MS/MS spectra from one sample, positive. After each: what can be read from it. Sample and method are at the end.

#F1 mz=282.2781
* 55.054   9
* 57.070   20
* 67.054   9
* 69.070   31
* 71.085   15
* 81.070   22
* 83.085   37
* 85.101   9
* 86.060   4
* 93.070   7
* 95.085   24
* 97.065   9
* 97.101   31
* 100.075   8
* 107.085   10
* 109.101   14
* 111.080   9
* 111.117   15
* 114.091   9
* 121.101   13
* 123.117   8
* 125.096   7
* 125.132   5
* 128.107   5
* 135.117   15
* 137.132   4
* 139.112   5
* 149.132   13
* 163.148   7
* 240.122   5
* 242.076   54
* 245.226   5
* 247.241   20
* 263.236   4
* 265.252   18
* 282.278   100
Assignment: The ion is C18H36NO+. Class: Fatty Acyls. (p = 0.99). Retention 9.2 min.
Fragment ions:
55.054 C4H7+
57.070 C4H9+
67.054 C5H7+
69.070 C5H9+
71.085 C5H11+
81.070 C6H9+
83.085 C6H11+
85.101 C6H13+
86.060 C4H8NO+
93.070 C7H9+
95.085 C7H11+
97.065 C6H9O+
97.101 C7H13+
100.075 C5H10NO+
107.085 C8H11+
109.101 C8H13+
111.080 C7H11O+
111.117 C8H15+
114.091 C6H12NO+
121.101 C9H13+
123.117 C9H15+
125.096 C8H13O+
125.132 C9H17+
128.107 C7H14NO+
135.117 C10H15+
137.132 C10H17+
139.112 C9H15O+
149.132 C11H17+
247.241 C18H31+ loss of H2O + NH3
265.252 C18H33O+ loss of NH3
282.278 C18H36NO+ (precursor)

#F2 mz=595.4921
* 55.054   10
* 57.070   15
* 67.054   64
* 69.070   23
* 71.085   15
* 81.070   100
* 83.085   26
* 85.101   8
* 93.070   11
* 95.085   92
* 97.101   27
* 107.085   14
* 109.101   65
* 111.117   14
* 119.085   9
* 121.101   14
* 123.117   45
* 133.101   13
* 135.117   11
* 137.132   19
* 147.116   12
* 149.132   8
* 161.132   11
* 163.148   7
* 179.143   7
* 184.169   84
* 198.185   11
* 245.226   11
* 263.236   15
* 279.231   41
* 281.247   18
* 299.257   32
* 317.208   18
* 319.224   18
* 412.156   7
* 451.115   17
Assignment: Ion C36H67O6+, likely [M+H]+ of C36H66O6; structure open. (p = 0.80). Retention 9.2 min.
Fragment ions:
55.054 C4H7+
57.070 C4H9+
67.054 C5H7+
69.070 C5H9+
71.085 C5H11+
81.070 C6H9+
83.085 C6H11+
85.101 C6H13+
93.070 C7H9+
95.085 C7H11+
97.101 C7H13+
107.085 C8H11+
109.101 C8H13+
111.117 C8H15+
119.085 C9H11+
121.101 C9H13+
123.117 C9H15+
133.101 C10H13+
135.117 C10H15+
137.132 C10H17+
147.116 C11H15+
149.132 C11H17+
161.132 C12H17+
163.148 C12H19+
179.143 C12H19O+
245.226 C18H29+
263.236 C18H31O+
279.231 C18H31O2+
281.247 C18H33O2+
299.257 C18H35O3+

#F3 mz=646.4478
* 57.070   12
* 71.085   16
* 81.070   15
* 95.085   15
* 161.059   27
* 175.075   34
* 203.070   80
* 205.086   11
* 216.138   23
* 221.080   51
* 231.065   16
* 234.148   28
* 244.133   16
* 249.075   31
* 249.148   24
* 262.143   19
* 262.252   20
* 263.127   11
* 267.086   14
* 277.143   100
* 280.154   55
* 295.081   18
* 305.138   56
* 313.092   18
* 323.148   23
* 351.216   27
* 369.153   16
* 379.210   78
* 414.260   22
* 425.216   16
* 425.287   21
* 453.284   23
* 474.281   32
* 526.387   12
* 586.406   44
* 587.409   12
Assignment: Fragments with one fitting formula: 95.085 C7H11+, 81.070 C6H9+, 71.085 C5H11+, 57.070 C4H9+. Retention 9.2 min.

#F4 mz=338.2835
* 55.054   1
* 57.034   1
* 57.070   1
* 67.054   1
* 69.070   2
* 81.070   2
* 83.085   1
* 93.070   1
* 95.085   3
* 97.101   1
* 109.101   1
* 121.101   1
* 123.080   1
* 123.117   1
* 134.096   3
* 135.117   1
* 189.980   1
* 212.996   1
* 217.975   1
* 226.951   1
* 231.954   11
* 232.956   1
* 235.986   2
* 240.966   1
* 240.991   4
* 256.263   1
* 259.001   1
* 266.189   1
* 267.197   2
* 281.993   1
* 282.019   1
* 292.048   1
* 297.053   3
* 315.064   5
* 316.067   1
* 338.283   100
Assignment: Fragments with one fitting formula: 135.117 C10H15+, 134.096 C9H12N+, 123.117 C9H15+, 123.080 C8H11O+, 121.101 C9H13+, 109.101 C8H13+, 97.101 C7H13+, 95.085 C7H11+, 93.070 C7H9+, 83.085 C6H11+, 81.070 C6H9+, 69.070 C5H9+, 67.054 C5H7+, 57.070 C4H9+, 57.034 C3H5O+, 55.054 C4H7+. Retention 9.2 min.

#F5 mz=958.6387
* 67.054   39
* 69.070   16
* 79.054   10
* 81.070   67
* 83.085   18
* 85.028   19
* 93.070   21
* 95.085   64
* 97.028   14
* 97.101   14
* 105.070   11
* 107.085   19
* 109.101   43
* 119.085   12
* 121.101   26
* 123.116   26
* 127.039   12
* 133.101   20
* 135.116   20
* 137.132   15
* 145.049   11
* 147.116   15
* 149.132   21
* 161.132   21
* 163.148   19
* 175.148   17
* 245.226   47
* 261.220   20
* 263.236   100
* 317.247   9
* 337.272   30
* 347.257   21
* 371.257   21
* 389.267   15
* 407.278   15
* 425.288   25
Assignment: Fragments with one fitting formula: 163.148 C12H19+, 161.132 C12H17+, 149.132 C11H17+, 147.116 C11H15+, 145.049 C6H9O4+, 137.132 C10H17+, 135.116 C10H15+, 133.101 C10H13+, 127.039 C6H7O3+, 123.116 C9H15+, 121.101 C9H13+, 119.085 C9H11+, 109.101 C8H13+, 107.085 C8H11+, 105.070 C8H9+, 97.101 C7H13+, 97.028 C5H5O2+, 95.085 C7H11+, 93.070 C7H9+, 85.028 C4H5O2+, 83.085 C6H11+, 81.070 C6H9+, 79.054 C6H7+, 69.070 C5H9+, 67.054 C5H7+. Retention 9.2 min.

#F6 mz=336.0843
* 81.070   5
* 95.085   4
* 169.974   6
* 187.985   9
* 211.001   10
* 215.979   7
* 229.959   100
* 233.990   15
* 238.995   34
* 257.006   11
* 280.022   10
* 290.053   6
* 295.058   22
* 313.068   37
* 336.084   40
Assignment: Precursor loses C4H8 to 280.022. Fragments with one fitting formula: 81.070 C6H9+. Retention 9.2 min.

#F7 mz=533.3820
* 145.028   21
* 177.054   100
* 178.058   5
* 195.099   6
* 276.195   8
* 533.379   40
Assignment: The ion is C32H53O6+. This scan alone may not settle the call. (p = 0.97). Retention 9.2 min.
Fragment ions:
145.028 C9H5O2+
177.054 C10H9O3+
533.379 C32H53O6+ (precursor)

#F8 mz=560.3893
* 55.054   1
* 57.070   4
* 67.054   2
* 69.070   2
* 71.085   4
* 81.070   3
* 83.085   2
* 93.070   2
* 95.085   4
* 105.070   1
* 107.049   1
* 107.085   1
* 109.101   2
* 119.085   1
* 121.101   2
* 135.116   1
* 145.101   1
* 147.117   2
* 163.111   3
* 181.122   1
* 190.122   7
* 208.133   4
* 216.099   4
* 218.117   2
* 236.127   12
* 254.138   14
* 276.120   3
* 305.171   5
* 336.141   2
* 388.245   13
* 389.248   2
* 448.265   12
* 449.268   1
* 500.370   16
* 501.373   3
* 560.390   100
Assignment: Ion C31H55NNaO6+, likely [M+Na]+ of C31H55NO6; structure open. This scan alone may not settle the call. (p = 0.78). Retention 9.2 min.
Fragment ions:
55.054 C4H7+
57.070 C4H9+
67.054 C5H7+
69.070 C5H9+
71.085 C5H11+
81.070 C6H9+
83.085 C6H11+
93.070 C7H9+
95.085 C7H11+
105.070 C8H9+
107.049 C7H7O+
107.085 C8H11+
109.101 C8H13+
119.085 C9H11+
121.101 C9H13+
135.116 C10H15+
145.101 C11H13+
147.117 C11H15+
163.111 C11H15O+
181.122 C11H17O2+
190.122 C12H16NO+
208.133 C12H18NO2+
216.099 C11H15NNaO2+
218.117 C13H16NO2+
236.127 C13H18NO3+
254.138 C13H20NO4+
276.120 C13H19NNaO4+
305.171 C16H26NaO4+
336.141 C15H23NNaO6+
388.245 C21H35NNaO4+
448.265 C23H39NNaO6+
500.370 C29H51NNaO4+ loss of C2H4O2
560.390 C31H55NNaO6+ (precursor)

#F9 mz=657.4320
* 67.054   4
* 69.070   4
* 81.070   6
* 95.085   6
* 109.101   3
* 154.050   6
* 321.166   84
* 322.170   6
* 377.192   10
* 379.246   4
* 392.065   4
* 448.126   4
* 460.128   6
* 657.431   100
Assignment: Ion C37H62NaO8+, likely [M+Na]+ of C37H62O8; structure open. This ion alone may not settle the call. (p = 0.88). Retention 9.2 min.
Fragment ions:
67.054 C5H7+
69.070 C5H9+
81.070 C6H9+
95.085 C7H11+
109.101 C8H13+
321.166 C16H26NaO5+
377.192 C19H30NaO6+
379.246 C22H35O5+
657.431 C37H62NaO8+ (precursor)

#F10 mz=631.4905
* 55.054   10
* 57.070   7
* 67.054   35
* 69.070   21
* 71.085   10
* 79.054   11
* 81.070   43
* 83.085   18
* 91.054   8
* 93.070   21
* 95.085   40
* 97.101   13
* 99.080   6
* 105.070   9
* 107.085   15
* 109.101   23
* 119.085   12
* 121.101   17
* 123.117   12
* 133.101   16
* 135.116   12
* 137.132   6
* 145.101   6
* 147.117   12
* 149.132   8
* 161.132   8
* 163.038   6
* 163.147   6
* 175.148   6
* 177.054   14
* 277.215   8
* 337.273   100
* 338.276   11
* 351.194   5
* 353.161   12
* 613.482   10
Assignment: Ion formula probably C39H67O6+. (p = 0.81). Retention 9.2 min.
Fragment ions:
55.054 C4H7+
57.070 C4H9+
67.054 C5H7+
69.070 C5H9+
71.085 C5H11+
79.054 C6H7+
81.070 C6H9+
83.085 C6H11+
91.054 C7H7+
93.070 C7H9+
95.085 C7H11+
97.101 C7H13+
99.080 C6H11O+
105.070 C8H9+
107.085 C8H11+
109.101 C8H13+
119.085 C9H11+
121.101 C9H13+
123.117 C9H15+
133.101 C10H13+
135.116 C10H15+
137.132 C10H17+
145.101 C11H13+
147.117 C11H15+
149.132 C11H17+
161.132 C12H17+
163.038 C9H7O3+
163.147 C12H19+
175.148 C13H19+
177.054 C10H9O3+
277.215 C18H29O2+
337.273 C21H37O3+
613.482 C39H65O5+ loss of H2O

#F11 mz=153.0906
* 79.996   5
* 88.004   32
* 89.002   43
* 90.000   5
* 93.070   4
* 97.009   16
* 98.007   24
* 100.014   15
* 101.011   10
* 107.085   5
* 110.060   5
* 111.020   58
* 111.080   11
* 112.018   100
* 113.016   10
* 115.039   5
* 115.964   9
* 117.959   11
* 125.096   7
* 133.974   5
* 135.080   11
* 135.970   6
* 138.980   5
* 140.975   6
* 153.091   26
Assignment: The ion is C9H13O2+. This scan alone may not settle the call. Much of the strong signal is not assigned to this ion. Retention 9.3 min.

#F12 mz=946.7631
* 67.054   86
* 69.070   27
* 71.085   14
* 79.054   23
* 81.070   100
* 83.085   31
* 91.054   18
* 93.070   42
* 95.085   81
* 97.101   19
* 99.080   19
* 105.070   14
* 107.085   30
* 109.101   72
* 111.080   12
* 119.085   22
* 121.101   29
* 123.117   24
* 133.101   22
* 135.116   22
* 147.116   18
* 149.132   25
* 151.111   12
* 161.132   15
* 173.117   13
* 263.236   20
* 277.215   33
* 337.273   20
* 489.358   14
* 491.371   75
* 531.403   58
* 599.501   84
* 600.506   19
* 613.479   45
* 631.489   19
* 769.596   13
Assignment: Ion formula probably C57H104NO9+. Retention 9.3 min.
Fragment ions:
67.054 C5H7+
69.070 C5H9+
71.085 C5H11+
79.054 C6H7+
81.070 C6H9+
83.085 C6H11+
91.054 C7H7+
93.070 C7H9+
95.085 C7H11+
97.101 C7H13+
99.080 C6H11O+
105.070 C8H9+
107.085 C8H11+
109.101 C8H13+
111.080 C7H11O+
119.085 C9H11+
121.101 C9H13+
123.117 C9H15+
133.101 C10H13+
135.116 C10H15+
147.116 C11H15+
149.132 C11H17+
151.111 C10H15O+
161.132 C12H17+
173.117 C9H17O3+
263.236 C18H31O+
277.215 C18H29O2+
337.273 C21H37O3+
489.358 C30H49O5+
491.371 C30H51O5+
531.403 C33H55O5+
599.501 C39H67O4+

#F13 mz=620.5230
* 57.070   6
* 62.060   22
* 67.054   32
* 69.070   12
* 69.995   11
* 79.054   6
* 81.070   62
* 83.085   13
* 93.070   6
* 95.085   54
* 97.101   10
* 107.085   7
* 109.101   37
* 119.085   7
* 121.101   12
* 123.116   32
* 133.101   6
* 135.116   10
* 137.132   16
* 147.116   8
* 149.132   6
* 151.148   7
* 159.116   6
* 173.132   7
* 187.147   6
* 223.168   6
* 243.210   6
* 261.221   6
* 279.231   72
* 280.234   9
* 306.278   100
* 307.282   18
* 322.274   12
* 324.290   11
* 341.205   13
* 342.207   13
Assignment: Ion formula probably C38H70NO5+. (p = 0.81). Retention 9.3 min.
Fragment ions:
57.070 C4H9+
62.060 C2H8NO+
67.054 C5H7+
69.070 C5H9+
79.054 C6H7+
81.070 C6H9+
83.085 C6H11+
93.070 C7H9+
95.085 C7H11+
97.101 C7H13+
107.085 C8H11+
109.101 C8H13+
119.085 C9H11+
121.101 C9H13+
123.116 C9H15+
133.101 C10H13+
135.116 C10H15+
137.132 C10H17+
147.116 C11H15+
149.132 C11H17+
151.148 C11H19+
159.116 C12H15+
173.132 C13H17+
187.147 C14H19+
223.168 C14H23O2+
243.210 C18H27+
261.221 C18H29O+
279.231 C18H31O2+
306.278 C20H36NO+
322.274 C20H36NO2+

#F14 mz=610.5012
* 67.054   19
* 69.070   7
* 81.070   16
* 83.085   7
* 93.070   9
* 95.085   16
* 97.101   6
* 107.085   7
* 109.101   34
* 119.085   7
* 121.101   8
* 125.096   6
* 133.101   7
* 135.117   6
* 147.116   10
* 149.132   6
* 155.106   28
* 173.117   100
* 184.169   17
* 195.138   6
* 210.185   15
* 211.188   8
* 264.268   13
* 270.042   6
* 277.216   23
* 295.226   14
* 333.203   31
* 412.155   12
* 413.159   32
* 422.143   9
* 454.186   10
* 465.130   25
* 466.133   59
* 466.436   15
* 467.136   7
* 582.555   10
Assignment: Ion C36H68NO6+, likely [M+NH4]+ of C36H64O6; structure open. This scan alone may not settle the call. (p = 0.89). Retention 9.3 min.
Fragment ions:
67.054 C5H7+
69.070 C5H9+
81.070 C6H9+
83.085 C6H11+
93.070 C7H9+
95.085 C7H11+
97.101 C7H13+
107.085 C8H11+
109.101 C8H13+
119.085 C9H11+
121.101 C9H13+
125.096 C8H13O+
133.101 C10H13+
135.117 C10H15+
147.116 C11H15+
149.132 C11H17+
155.106 C9H15O2+
173.117 C9H17O3+
184.169 C11H22NO+
195.138 C12H19O2+
210.185 C13H24NO+
264.268 C18H34N+
277.216 C18H29O2+
295.226 C18H31O3+

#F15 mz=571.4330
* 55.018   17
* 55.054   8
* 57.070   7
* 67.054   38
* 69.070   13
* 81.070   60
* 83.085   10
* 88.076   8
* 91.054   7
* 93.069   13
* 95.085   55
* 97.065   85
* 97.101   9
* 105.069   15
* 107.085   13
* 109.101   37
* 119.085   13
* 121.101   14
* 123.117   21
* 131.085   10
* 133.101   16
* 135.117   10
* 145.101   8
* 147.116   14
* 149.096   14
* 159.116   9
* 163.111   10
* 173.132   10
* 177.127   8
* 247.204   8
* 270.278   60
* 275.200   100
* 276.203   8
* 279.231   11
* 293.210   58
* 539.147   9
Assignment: Fragments with one fitting formula: 173.132 C13H17+, 163.111 C11H15O+, 159.116 C12H15+, 149.096 C10H13O+, 147.116 C11H15+, 145.101 C11H13+, 135.117 C10H15+, 133.101 C10H13+, 131.085 C10H11+, 123.117 C9H15+, 121.101 C9H13+, 119.085 C9H11+, 109.101 C8H13+, 107.085 C8H11+, 105.069 C8H9+, 97.101 C7H13+, 97.065 C6H9O+, 95.085 C7H11+, 93.069 C7H9+, 91.054 C7H7+, 88.076 C4H10NO+, 83.085 C6H11+, 81.070 C6H9+, 69.070 C5H9+, 67.054 C5H7+, 57.070 C4H9+, 55.054 C4H7+, 55.018 C3H3O+. Retention 9.3 min.

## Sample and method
Source: Alternaria
MS platform: Q Exactive
Method: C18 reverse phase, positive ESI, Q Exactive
Extract: ethyl acetate
Time: 3 weeks
Material: fungal culture extract
Dataset: Chemical and Genetic Fungal Diversity
Repository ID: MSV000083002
